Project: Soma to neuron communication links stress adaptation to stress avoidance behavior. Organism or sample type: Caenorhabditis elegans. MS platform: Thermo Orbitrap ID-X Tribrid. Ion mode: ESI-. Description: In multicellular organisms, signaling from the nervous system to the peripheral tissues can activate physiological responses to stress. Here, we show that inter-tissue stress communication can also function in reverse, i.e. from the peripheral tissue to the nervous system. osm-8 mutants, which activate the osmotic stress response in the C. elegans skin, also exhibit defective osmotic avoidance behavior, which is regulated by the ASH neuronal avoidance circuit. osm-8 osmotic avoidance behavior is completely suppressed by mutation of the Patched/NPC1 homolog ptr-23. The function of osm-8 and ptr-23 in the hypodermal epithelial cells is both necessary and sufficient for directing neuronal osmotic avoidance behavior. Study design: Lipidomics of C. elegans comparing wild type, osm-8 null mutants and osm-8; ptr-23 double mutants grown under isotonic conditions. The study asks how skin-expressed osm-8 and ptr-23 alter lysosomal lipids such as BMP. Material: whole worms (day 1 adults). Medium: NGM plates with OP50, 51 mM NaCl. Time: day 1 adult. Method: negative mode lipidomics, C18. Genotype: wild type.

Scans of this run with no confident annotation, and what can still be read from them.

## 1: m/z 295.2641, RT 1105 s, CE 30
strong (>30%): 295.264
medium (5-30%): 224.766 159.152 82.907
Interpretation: Tentative composition C19H35O2-. Possibly formed in the source. The spectrum may be mixed.

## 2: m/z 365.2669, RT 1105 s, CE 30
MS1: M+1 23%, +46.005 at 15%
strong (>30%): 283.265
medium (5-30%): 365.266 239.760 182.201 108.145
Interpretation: Tentative composition C20H38NaO4-. Another ion of the same compound would help confirm this.
Peaks: 283.265 C18H35O2- (C2H3NaO2 lost); 365.266 C20H38NaO4- (precursor)

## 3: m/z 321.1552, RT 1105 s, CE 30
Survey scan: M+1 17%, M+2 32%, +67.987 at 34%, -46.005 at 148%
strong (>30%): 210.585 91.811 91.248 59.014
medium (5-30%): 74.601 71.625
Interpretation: The ion is C14H25O8-. A better scan would help confirm this. Much of the strong signal is not assigned to this ion.

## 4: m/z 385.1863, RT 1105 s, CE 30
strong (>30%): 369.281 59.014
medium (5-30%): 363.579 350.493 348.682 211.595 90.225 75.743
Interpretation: The ion is C19H29O8-. Another ion of the same compound would help confirm this. Much of the strong signal is not assigned to this ion. The spectrum may be mixed.

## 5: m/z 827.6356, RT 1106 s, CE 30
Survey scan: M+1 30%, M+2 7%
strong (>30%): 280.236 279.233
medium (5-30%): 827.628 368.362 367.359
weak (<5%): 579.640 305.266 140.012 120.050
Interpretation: Probably PE 42:2, C47H90NO8P, as [M-H]-. What was isolated is the M+1 isotope of that ion.

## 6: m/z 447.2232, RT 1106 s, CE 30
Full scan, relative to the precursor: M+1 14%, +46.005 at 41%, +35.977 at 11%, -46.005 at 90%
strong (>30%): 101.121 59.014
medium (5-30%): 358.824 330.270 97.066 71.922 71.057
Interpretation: Tentative composition C21H35O10-. Much of the strong signal is not assigned to this ion.

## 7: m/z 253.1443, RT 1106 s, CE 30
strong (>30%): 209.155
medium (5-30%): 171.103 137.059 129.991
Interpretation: Tentative composition C14H21O4-. The spectrum may be mixed.
Peaks: 171.103 C9H15O3- (C5H6O lost); 209.155 C13H21O2- (CO2 lost)

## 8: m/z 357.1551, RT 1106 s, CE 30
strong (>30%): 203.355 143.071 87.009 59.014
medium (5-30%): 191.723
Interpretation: The ion is C17H25O8-. The spectrum may be mixed.
Peaks: 59.014 C2H3O2-; 87.009 C3H3O3-; 143.071 C7H11O3-

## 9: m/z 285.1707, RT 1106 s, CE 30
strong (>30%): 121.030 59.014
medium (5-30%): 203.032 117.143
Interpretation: Tentative composition C15H25O5-. A better scan would help confirm this. The spectrum may be mixed.
Peaks: 59.014 C2H3O2-; 121.030 C7H5O2-

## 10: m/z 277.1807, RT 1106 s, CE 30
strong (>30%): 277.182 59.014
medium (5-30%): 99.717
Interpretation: Tentative composition C17H25O3-. A better scan would help confirm this. The spectrum may be mixed.
Peaks: 59.014 C2H3O2-; 277.182 C17H25O3- (precursor)

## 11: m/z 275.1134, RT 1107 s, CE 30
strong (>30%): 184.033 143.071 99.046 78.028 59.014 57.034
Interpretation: Tentative composition C12H19O7-. The spectrum may be mixed.
Peaks: 57.034 C3H5O-; 59.014 C2H3O2-; 99.046 C5H7O2-; 143.071 C7H11O3-

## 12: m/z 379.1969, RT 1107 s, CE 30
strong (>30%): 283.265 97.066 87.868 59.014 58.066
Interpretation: Tentative composition C17H31O9-. Another ion of the same compound would help confirm this. Much of the strong signal is not assigned to this ion. The spectrum may be mixed.

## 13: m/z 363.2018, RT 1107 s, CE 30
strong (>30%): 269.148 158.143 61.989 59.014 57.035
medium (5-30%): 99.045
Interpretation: Tentative composition C17H31O8-. A better scan would help confirm this. The spectrum may be mixed.
Peaks: 57.035 C3H5O-; 59.014 C2H3O2-; 99.045 C5H7O2-

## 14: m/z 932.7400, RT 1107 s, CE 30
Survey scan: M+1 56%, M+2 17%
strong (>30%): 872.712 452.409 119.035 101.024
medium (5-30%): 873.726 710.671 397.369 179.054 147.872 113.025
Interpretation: The ion is C52H102NO12-.

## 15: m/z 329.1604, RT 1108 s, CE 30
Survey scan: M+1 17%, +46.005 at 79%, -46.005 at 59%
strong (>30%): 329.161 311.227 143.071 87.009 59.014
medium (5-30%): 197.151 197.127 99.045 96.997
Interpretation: Tentative composition C16H25O7-. A better scan would help confirm this.
Peaks: 59.014 C2H3O2-; 87.009 C3H3O3-; 99.045 C5H7O2-; 143.071 C7H11O3-; 329.161 C16H25O7- (precursor)
